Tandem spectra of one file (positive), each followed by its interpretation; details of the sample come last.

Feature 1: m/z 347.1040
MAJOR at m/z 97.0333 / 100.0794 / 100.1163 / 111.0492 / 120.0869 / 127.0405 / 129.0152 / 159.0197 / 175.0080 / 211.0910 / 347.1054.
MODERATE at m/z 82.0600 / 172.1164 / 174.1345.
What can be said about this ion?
By mass alone: 127.0405 C6H7O3+. Retention 0.8 min.

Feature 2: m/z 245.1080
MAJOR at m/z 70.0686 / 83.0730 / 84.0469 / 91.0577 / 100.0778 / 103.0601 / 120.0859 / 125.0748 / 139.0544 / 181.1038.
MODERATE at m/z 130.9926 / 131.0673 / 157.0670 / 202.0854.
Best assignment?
No annotation. Retention 0.9 min.

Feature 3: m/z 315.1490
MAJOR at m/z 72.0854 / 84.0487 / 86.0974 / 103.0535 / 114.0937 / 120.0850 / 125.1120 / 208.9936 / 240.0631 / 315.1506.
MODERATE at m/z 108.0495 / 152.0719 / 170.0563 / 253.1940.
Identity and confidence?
By mass alone: 152.0719 C8H10NO2+, 86.0974 C5H12N+. Retention 0.9 min.

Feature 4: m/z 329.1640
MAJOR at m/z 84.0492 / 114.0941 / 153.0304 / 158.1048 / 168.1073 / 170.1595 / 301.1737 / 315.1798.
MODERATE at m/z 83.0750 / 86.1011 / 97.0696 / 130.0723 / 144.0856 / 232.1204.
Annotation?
By mass alone: 153.0304 C6H5N2O3+. Retention 1.1 min.

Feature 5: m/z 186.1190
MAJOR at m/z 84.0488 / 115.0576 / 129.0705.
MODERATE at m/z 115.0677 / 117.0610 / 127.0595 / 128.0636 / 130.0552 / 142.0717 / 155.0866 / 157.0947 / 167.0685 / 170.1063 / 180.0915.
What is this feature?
Losses from the precursor: C4H8 to 130.0552. Retention 1.2 min.

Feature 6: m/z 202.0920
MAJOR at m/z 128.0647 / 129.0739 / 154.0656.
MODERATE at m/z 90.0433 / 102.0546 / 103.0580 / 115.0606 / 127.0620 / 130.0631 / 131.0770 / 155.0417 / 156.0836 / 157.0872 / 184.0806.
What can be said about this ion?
Losses from the precursor: H2O to 184.0806. Retention 1.5 min.

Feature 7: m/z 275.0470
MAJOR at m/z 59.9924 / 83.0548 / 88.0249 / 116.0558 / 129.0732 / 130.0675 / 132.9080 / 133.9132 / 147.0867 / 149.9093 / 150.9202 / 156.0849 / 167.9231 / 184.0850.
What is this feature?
Not annotated. Retention 1.6 min.

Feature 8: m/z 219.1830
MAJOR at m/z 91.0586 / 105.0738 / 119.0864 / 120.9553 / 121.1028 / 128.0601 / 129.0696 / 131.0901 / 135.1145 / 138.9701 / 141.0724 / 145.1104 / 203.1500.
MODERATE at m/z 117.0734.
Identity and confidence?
No confident match or formula. Retention 2.1 min.

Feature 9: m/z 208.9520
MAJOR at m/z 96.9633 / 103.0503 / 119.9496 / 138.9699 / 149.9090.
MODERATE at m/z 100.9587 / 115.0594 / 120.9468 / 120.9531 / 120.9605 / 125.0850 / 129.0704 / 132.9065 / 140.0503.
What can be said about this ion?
Unassigned. Retention 2.1 min.

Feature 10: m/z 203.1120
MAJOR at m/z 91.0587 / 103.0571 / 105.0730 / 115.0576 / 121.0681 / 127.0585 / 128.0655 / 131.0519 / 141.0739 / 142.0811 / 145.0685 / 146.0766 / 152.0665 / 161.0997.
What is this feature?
Losses from the precursor: C2H2O to 161.0997. Retention 2.8 min.

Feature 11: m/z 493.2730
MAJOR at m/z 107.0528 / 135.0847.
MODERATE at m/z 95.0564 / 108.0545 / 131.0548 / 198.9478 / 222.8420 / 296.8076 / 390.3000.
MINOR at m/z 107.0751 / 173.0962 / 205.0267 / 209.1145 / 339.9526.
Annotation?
Tentative composition C29H37N2O5+. Much of the strong signal is not assigned to this ion. Retention 2.9 min.

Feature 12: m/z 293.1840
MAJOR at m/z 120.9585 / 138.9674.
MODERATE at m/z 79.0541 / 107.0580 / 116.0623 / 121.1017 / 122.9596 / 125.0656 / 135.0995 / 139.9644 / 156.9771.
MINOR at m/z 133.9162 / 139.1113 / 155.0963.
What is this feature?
By mass alone: 121.1017 C9H13+, 79.0541 C6H7+. Retention 3.2 min.

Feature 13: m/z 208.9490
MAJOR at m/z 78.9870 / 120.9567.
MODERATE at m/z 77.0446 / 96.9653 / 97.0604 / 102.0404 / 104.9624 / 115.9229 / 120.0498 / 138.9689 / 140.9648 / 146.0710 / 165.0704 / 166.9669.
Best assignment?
Reads as inorganic or metal-containing ion. This scan alone may not settle the call. Estimated probability 0.78. Retention 3.3 min.

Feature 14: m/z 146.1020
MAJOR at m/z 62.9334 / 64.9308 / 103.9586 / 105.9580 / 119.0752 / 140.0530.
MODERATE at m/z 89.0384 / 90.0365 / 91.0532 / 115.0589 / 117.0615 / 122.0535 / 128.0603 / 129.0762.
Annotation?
Losses from the precursor: NH3 to 129.0762, CH5N to 115.0589. Retention 5.7 min.

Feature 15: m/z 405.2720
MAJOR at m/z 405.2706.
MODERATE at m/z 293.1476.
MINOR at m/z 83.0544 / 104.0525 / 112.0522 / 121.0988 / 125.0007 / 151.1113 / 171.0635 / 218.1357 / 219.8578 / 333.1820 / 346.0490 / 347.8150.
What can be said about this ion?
Not annotated. Retention 5.7 min.

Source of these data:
Organism: Rhizoctonia solani
Mass spectrometer: Xevo G2 Q-Tof
Preparation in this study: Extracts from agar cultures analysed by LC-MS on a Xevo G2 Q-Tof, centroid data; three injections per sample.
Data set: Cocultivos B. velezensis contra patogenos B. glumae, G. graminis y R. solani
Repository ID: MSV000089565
